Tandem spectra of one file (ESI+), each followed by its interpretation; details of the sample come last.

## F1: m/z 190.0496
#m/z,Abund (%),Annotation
163.0585,13,
162.0546,100,C9H8NO2+ loss of CO
144.0438,14,C9H6NO+ loss of CH2O2
134.0598,3,
116.0499,14,C8H6N+ loss of C2H2O3
Annotation: Likely Kynurenic acid, O=C(O)c1cc(=O)c2ccccc2[nH]1 (C10H7NO3, [M+H]+). Class: Quinolines and derivatives. (p = 0.80). tR 1.1 min.
Chance of each structure for C10H7NO3 [M+H]+: 0.80 Kynurenic acid, O=C(O)c1cc(=O)c2ccccc2[nH]1 | 0.05 8-hydroxy-2-quinolinecarboxylic acid, O=C(O)c1ccc2cccc(O)c2n1 | 0.15 other

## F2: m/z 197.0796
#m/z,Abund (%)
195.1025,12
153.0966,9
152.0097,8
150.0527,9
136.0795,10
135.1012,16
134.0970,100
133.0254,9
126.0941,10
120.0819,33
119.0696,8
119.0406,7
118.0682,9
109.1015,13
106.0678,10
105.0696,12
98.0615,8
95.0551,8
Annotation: Small ions: 119.0696 C5H11O3+, 109.1015 C8H13+, 105.0696 C8H9+. tR 1.1 min.

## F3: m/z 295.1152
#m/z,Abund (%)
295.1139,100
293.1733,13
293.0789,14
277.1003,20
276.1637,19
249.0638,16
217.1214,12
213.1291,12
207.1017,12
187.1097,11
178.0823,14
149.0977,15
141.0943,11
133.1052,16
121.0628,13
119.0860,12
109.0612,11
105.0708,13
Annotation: Ion formula probably C13H20NaO6+. A better scan would help confirm this. tR 2.9 min.

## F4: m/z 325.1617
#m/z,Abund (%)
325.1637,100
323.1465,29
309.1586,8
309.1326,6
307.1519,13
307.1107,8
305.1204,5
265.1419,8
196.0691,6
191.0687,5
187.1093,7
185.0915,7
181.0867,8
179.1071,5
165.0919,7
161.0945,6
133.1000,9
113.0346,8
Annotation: Ion formula probably C15H26NaO6+. tR 2.7 min.

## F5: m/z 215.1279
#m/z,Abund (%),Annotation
207.0983,8,
185.0715,7,
175.0270,7,
163.0779,12,
149.0959,7,C10H13O+ loss of CH6O3
142.0575,7,
139.0737,12,
135.0788,13,
127.1135,12,
123.0804,14,C8H11O+ loss of C3H8O3
122.1043,11,
121.1007,100,C9H13+ loss of C2H6O4
119.0833,12,
109.0666,13,
107.0825,10,
105.0696,27,C8H9+
103.0556,12,
95.0499,10,C6H7O+
Annotation: C11H19O4+; most likely C11H18O4 as [M+H]+. No structure assigned. (p = 0.73). tR 2.6 min.

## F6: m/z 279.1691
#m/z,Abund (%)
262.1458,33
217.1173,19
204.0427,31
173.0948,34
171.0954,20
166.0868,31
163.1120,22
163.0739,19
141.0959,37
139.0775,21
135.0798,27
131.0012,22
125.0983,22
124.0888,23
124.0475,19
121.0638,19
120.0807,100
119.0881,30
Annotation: The ion is C15H23N2O3+. A better scan would help confirm this. tR 2.7 min.

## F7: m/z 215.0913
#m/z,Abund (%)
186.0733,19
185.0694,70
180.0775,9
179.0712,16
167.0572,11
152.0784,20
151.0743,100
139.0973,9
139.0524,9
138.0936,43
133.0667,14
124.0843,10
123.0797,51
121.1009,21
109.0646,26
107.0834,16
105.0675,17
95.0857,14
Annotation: Ion formula probably C10H15O5+. A better scan would help confirm this. tR 2.5 min.

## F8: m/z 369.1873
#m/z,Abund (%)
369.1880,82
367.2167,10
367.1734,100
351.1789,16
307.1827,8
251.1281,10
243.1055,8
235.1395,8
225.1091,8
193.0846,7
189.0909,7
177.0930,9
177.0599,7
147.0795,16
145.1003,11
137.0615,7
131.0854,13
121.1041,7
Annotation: Small ions: 145.1003 C11H13+, 131.0854 C10H11+. tR 2.9 min.

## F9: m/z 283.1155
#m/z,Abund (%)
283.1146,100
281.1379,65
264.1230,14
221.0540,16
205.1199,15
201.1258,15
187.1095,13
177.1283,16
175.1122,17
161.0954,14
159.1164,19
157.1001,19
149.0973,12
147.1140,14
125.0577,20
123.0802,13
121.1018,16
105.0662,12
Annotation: Small ions: 159.1164 C12H15+, 121.1018 C9H13+. tR 2.7 min.

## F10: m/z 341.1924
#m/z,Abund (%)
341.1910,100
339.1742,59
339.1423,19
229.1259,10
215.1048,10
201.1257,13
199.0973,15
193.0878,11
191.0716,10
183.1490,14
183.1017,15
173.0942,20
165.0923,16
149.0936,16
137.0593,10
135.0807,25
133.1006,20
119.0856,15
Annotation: Small ions: 135.0807 C9H11O+, 133.1006 C10H13+, 119.0856 C9H11+. tR 2.9 min.

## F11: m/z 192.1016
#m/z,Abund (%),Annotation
192.1022,100,C11H14NO2+ (precursor)
181.0727,6,
174.0865,3,
173.0725,2,
164.0696,1,C9H10NO2+ loss of C2H4
151.0938,9,
150.0919,24,C9H12NO+ loss of C2H2O
149.0835,12,C9H11NO+•
134.0605,13,C8H8NO+ loss of C3H6O
132.0786,2,
131.0716,2,
122.0594,1,C7H8NO+ loss of C4H6O
120.0804,1,C8H10N+ loss of C3H4O2
119.0856,1,C9H11+ loss of C2H3NO2
117.0660,1,
108.0807,14,C7H10N+ loss of C4H4O2
107.0746,3,
106.0669,2,
Annotation: The ion is C11H14NO2+. A better scan would help confirm this. (p = 0.97). tR 2.3 min.

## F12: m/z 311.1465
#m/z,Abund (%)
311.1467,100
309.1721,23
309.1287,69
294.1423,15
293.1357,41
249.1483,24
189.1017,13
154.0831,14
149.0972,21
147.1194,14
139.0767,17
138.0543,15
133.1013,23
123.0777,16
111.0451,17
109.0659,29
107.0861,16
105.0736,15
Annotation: Mass differences fit H2O to 293.1357. Small ions: 133.1013 C10H13+, 107.0861 C8H11+. tR 2.9 min.

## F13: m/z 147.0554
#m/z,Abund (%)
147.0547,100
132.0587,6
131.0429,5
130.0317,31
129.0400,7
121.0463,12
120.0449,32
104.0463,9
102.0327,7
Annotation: C8H7N2O+; most likely C8H6N2O as [M+H]+. No structure assigned. tR 1.5 min.

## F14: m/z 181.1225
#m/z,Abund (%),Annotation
178.0773,6,
177.0142,6,
163.0822,6,
135.1143,10,
133.0767,7,
123.0810,10,C8H11O+ loss of C3H6O
122.1061,16,
121.1004,99,C9H13+ loss of C2H4O2
119.0853,8,C9H11+ loss of C2H6O2
111.0799,7,C7H11O+ loss of C4H6O
108.0845,7,
107.0862,23,C8H11+ loss of C3H6O2
106.0715,6,
105.0689,100,C8H9+ loss of C3H8O2
103.0551,14,C8H7+ loss of C3H10O2
97.9700,9,
95.0875,7,
95.0607,6,
Annotation: The ion is C11H17O2+. A better scan would help confirm this. (p = 0.97). tR 2.5 min.

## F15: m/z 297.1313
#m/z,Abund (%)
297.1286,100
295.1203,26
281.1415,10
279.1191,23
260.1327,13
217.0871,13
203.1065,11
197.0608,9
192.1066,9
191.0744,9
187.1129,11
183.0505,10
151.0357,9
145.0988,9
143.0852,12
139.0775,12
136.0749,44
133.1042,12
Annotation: Small ions: 143.0852 C11H11+. tR 2.2 min.

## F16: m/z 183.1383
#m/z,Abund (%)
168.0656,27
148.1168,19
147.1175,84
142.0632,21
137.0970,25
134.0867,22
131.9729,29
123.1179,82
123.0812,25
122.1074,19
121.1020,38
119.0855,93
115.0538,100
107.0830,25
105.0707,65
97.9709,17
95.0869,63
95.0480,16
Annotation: Ion formula probably C11H19O2+. tR 2.8 min.

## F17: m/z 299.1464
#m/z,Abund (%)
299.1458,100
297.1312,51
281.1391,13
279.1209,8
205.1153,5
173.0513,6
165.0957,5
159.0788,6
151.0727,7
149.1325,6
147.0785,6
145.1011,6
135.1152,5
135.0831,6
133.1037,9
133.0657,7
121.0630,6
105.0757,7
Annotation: Ion formula probably C13H24NaO6+. A better scan would help confirm this. tR 2.2 min.

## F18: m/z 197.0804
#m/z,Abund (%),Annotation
181.1243,5,
181.0562,8,
169.0889,5,
169.0152,7,
165.0460,6,
140.0450,11,
139.0865,4,
133.1072,6,
133.0767,10,
123.0812,12,C8H11O+ loss of C2H2O3
121.1015,100,
115.0540,7,C9H7+ loss of CH6O4
113.0616,4,
109.0618,5,
107.0894,9,
105.0708,47,
103.0553,5,
95.0488,7,C6H7O+
Annotation: Tentatively Cantharidin, CC12C(=O)OC(=O)C1(C)C1CCC2O1 (C10H12O4, [M+H]+). (p = 0.57). tR 2.5 min.
Chance of each structure for C10H12O4 [M+H]+: 0.57 Cantharidin, CC12C(=O)OC(=O)C1(C)C1CCC2O1 | 0.05 CC1CC2OC(=O)C3=COCC1(O)C32 | 0.38 other

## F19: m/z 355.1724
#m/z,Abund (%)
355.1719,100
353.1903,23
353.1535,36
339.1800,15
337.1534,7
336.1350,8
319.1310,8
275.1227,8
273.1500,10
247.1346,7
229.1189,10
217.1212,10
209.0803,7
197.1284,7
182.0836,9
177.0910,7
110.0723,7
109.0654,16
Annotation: Small ions: 109.0654 C7H9O+. tR 2.8 min.

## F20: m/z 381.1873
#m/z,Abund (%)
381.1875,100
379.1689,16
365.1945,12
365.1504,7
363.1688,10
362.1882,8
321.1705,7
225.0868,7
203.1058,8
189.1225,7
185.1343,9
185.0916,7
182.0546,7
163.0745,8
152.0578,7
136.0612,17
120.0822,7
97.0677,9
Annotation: No annotation. tR 2.9 min.

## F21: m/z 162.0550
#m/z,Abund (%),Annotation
162.0548,100,C9H8NO2+ (precursor)
160.0761,3,
148.0638,2,
147.0408,3,
146.0957,3,
144.0765,4,
144.0453,15,
134.0595,11,C8H8NO+ loss of CO
129.0691,6,
129.0450,5,
117.0463,3,
116.9683,3,
116.0487,30,C8H6N+ loss of CH2O2
103.0527,4,
Annotation: C9H8NO2+; most likely C9H7NO2 as [M+H]+. No structure assigned. Class: Quinolines and derivatives. A better scan would help confirm this. (p = 0.93). tR 1.2 min.

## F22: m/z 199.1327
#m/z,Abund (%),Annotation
179.0342,4,
140.0492,5,
135.1154,10,
135.0806,5,C9H11O+ loss of C2H8O2
133.0983,5,
133.0737,4,
125.0230,6,
123.0789,11,
122.1036,13,
121.1007,100,C9H13+ loss of C2H6O3
119.0855,7,C9H11+ loss of C2H8O3
117.0702,5,C9H9+ loss of C2H10O3
111.1041,5,
109.1034,6,
107.0850,15,C8H11+ loss of C3H8O3
107.0462,8,
106.0742,5,
105.0695,44,C8H9+ loss of C3H10O3
Annotation: The ion is C11H19O3+. A better scan would help confirm this. (p = 0.95). tR 2.5 min.

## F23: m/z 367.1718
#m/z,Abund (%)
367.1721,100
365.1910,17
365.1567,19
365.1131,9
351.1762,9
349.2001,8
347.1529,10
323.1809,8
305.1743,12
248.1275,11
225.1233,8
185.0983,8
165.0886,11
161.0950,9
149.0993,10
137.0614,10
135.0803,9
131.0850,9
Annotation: Ion formula probably C17H28NaO7+. A better scan would help confirm this. tR 2.9 min.

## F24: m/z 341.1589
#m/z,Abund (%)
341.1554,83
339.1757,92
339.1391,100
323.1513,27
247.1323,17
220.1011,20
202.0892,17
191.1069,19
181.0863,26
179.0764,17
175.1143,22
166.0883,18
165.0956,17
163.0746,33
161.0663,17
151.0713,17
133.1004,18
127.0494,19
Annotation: Small ions: 133.1004 C10H13+, 127.0494 C5H7N2O2+. tR 2.8 min.

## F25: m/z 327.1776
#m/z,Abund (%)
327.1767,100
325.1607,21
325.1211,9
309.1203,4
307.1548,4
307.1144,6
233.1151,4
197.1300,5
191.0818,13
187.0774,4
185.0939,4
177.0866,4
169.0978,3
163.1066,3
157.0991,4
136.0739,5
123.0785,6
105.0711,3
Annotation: Unknown. tR 2.6 min.

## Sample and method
Organism or sample type: Atta texana
MS platform: maXis
Method: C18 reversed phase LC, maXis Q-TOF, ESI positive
Material: fungus garden
Extract: dichloromethane-methanol (2:1)
Setting: fungus garden layer C
Data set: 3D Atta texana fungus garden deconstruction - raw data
Tags: Atta texana, Fungus-growing Atta texana
